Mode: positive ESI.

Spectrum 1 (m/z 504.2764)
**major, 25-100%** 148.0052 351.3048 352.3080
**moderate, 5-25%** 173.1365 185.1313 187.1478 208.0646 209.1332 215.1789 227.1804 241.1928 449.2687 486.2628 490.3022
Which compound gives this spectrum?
Unknown. It comes off at 5.0 min.

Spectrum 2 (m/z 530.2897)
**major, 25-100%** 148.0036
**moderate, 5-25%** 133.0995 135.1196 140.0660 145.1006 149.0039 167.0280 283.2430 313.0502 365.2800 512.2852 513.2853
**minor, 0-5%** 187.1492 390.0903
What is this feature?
Tentative composition C28H45NNaO5S+. It comes off at 5.0 min.
Assigned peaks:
  145.1006: C11H13+
  149.0039: C6H6NaOS+
  283.2430: C21H31+
  365.2800: C24H38NaO+ (loss of C4H7NO4S)

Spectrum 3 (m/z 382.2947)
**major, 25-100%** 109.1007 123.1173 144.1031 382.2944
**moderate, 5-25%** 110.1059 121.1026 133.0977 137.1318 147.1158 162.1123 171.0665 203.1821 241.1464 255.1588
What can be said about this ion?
Tentative composition C22H40NO4+. A better scan would help confirm this. It comes off at 5.1 min.
Assigned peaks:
  109.1007: C8H13+
  123.1173: C9H15+
  137.1318: C10H17+
  147.1158: C11H15+
  162.1123: C7H16NO3+
  255.1588: C14H23O4+ (loss of C8H17N)
  382.2944: C22H40NO4+ precursor

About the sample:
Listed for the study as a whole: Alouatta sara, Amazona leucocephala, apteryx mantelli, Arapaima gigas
MS platform: maXis
This injection: order: pelecaniformes; extract: methanol (100%); material: gall bladder; method: positive ESI, C18, maXis qTOF
Dataset: BileAcid - AnimalExtracts 88 positive
Repository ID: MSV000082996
